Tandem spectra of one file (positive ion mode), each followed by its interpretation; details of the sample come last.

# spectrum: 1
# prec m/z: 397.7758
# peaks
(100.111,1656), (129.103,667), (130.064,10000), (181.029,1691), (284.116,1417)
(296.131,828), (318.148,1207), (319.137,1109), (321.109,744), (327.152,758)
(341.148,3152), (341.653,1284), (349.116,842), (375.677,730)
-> Fragments with one fitting formula: 100.111 C6H14N+. RT = 8.1 min

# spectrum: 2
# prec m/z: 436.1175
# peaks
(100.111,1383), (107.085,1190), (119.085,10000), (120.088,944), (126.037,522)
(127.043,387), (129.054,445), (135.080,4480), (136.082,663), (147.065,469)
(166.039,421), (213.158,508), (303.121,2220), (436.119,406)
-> Fragments with one fitting formula: 100.111 C6H14N+. Formula candidates: C19H22N3O7S+ 0.28. RT = 9.0 min

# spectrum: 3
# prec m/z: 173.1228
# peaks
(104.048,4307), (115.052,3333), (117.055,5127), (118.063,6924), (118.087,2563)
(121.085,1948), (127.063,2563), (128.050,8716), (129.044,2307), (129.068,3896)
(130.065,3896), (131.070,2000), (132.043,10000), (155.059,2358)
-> Unknown. RT = 3.6 min

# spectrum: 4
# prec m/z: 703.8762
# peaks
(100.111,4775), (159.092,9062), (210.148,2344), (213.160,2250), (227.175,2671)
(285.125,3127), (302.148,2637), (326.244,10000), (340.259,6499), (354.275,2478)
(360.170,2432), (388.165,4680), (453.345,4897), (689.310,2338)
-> Fragments with one fitting formula: 100.111 C6H14N+. RT = 8.7 min

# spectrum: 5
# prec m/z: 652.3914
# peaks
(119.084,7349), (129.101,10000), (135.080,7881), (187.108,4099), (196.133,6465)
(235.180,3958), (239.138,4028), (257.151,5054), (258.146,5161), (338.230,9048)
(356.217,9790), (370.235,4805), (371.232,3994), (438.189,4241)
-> No annotation. RT = 9.0 min

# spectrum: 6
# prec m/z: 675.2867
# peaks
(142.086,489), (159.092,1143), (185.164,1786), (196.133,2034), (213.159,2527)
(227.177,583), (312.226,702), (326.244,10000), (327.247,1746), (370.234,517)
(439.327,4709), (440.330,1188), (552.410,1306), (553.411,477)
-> Not annotated. RT = 8.4 min

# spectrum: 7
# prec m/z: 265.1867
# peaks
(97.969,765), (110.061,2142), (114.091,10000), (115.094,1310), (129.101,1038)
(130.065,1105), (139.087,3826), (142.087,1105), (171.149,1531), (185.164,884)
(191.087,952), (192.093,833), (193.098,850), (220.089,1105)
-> Formula candidates: C15H25N2O2+ 0.11. RT = 7.8 min

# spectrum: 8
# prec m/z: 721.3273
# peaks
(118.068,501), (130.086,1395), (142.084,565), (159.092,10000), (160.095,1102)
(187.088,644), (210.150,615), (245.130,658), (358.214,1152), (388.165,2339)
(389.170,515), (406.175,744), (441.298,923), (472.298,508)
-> Likely formula C40H44N6O7 ([M+H]+, ion C40H45N6O7+). Likely class: Carboxylic acids and derivatives. This scan alone may not settle the call. RT = 8.4 min.
Peak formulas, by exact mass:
  130.086: C6H12NO2+
  159.092: C10H11N2+

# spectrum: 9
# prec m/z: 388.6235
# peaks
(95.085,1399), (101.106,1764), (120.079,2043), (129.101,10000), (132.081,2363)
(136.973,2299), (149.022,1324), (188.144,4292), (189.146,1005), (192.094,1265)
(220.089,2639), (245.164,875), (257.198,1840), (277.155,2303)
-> Fragments with one fitting formula: 101.106 C5H13N2+. RT = 6.5 min

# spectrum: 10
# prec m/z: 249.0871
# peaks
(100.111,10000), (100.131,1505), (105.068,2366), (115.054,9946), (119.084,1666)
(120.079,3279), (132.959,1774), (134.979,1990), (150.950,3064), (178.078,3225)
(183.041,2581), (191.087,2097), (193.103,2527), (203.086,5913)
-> Fragments with one fitting formula: 100.111 C6H14N+. RT = 9.4 min

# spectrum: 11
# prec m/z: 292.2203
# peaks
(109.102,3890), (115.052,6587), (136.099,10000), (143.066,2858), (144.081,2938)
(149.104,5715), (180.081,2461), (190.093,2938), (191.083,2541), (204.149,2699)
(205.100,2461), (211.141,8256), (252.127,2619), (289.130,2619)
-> Formula candidates: C13H30N3O4+ 0.09. RT = 9.7 min

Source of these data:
Organism: Photorhabdus or Xenorhabdus
Acquired on: impact
Preparation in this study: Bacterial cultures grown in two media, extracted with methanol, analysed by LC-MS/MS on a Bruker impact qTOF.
Extract: methanol
Method: Bruker impact qTOF LC-MS/MS
Material: bacterial culture extract
Study: PhotoXeno Thai screen
